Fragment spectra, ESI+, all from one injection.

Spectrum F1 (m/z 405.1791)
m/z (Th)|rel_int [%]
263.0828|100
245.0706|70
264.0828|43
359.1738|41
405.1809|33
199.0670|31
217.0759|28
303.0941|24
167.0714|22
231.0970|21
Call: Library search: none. Ranked ion formulas (unconfirmed): C16H29N4O6S+ (score 0.09, explains 96%). Neutral losses: CH2O2 to 359.1738. Retention time: 1.4 min.

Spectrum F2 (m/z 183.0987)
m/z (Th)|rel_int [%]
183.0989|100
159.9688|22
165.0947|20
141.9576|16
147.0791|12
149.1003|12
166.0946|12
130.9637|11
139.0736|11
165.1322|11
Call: Likely inorganic or metal-containing ion. This scan alone may not settle the call. Estimated probability 0.77. Retention time: 1.2 min.

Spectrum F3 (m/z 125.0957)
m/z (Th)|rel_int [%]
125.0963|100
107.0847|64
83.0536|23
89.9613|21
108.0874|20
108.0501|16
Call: Ion C8H13O+, likely [M+H]+ of C8H12O; structure open. Retention time: 1.4 min.

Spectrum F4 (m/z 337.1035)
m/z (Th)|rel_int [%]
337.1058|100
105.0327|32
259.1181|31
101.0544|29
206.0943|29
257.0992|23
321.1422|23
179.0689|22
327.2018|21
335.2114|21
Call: The ion is C18H18NaO5+. Another ion of the same compound would help confirm this. Retention time: 1.4 min.

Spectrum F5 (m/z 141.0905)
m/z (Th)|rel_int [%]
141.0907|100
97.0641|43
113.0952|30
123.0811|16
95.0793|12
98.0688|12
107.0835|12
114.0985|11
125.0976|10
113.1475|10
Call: The ion is C8H13O2+. Retention time: 1.7 min.

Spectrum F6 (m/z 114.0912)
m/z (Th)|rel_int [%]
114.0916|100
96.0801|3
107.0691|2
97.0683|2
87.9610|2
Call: Ion C6H12NO+, likely [M+H]+ of C6H11NO; structure open. Retention time: 1.4 min.

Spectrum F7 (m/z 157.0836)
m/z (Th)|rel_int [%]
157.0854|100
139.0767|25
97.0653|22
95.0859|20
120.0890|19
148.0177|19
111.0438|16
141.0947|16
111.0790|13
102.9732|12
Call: The ion is C6H14NaO3+. Another ion of the same compound would help confirm this. Retention time: 1.2 min.

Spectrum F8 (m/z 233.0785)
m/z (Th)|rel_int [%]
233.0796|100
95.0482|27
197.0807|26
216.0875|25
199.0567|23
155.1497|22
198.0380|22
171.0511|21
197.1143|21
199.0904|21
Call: Tentative composition C11H14NaO4+. This scan alone may not settle the call. Retention time: 1.4 min.

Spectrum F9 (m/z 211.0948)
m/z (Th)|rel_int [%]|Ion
149.0582|100|C9H9O2+ (loss of C2H6O2)
211.0944|43|C11H15O4+ precursor
105.0356|38|
150.0669|31|
163.0388|24|C9H7O3+ (loss of C2H8O)
165.0845|22|
171.0650|22|C8H11O4+ (loss of C3H4)
174.1327|22|
91.0258|21|
165.0589|21|
Call: Tentative composition C11H15O4+. This scan alone may not settle the call. Estimated probability 0.89. Retention time: 1.4 min.
Structure candidates for C11H14O4 [M+H]+, most likely first: 2-(2-Hydroxyethoxy)ethyl benzoate, O=C(OCCOCCO)c1ccccc1 0.15; not listed 0.85

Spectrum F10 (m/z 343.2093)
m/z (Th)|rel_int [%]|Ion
183.0990|100|C8H16NaO3+ (loss of C8H16O3)
163.0743|31|
184.0767|19|
227.0937|15|
93.0608|13|
185.0986|13|
157.0880|12|
308.0239|11|
175.1515|11|
274.1462|11|
Call: The ion is C16H32NaO6+. This scan alone may not settle the call. Estimated probability 0.95. Retention time: 1.3 min.

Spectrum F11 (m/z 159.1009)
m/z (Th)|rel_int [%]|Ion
141.0912|100|C8H13O2+ (loss of H2O)
97.0639|61|C6H9O+ (loss of C2H6O2)
159.1021|24|C8H15O3+ precursor
142.0936|23|
113.0959|16|C7H13O+ (loss of CH2O2)
99.0787|15|C6H11O+ (loss of C2H4O2)
97.9711|15|
85.8666|14|
138.1030|14|
141.1314|11|
Call: Ion C8H15O3+, likely [M+H]+ of C8H14O3; structure open. This scan alone may not settle the call. Estimated probability 0.83. Retention time: 1.7 min.

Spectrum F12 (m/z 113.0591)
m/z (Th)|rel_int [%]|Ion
113.0592|100|C6H9O2+ precursor
95.0489|30|C6H7O+ (loss of H2O)
85.0640|29|C5H9O+ (loss of CO)
95.0851|27|
Call: Ion C6H9O2+, likely [M+H]+ of C6H8O2; structure open. Estimated probability 0.76. Retention time: 1.2 min.
Structure candidates for C6H8O2 [M+H]+, most likely first: 3-hydroxy-4-methylcyclopent-3-en-1-one, CC1=C(O)CC(=O)C1 0.05; 1,3-Cyclohexanedione, O=C1CCCC(=O)C1 0.04; 4-oxohex-2-enal, CCC(=O)C=CC=O 0.03; not listed 0.88

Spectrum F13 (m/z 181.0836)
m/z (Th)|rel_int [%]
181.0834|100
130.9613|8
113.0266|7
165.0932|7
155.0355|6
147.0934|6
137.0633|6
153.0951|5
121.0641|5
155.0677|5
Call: The ion is C8H14NaO3+. Another ion of the same compound would help confirm this. Retention time: 1.7 min.

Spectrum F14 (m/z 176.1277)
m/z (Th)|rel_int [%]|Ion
141.0914|100|C8H13O2+ (loss of H2O + NH3)
159.1010|48|C8H15O3+ (loss of NH3)
99.0790|27|C6H11O+ (loss of C2H7NO2)
97.0639|22|C6H9O+ (loss of C2H9NO2)
123.0805|21|C8H11O+ (loss of 2 H2O + NH3)
143.1091|18|
113.0713|18|
159.1340|18|
176.1297|16|C8H18NO3+ precursor
141.0581|15|
Call: Ion C8H18NO3+, likely [M+NH4]+ of C8H14O3; structure open. This scan alone may not settle the call. Estimated probability 0.88. Retention time: 1.7 min.

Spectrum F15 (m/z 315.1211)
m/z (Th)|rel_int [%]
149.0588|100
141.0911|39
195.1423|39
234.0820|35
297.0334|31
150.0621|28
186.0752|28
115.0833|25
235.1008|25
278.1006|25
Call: Tentative composition C18H19O5+. This scan alone may not settle the call. Some main peaks are unassigned, so the spectrum may be mixed. Retention time: 1.7 min.

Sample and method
MS platform: maXis
Study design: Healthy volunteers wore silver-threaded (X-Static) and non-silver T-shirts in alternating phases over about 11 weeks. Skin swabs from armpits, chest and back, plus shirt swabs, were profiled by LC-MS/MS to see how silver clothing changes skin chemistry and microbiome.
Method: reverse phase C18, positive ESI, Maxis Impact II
Run type: blank
Title: Lululemon clothes study
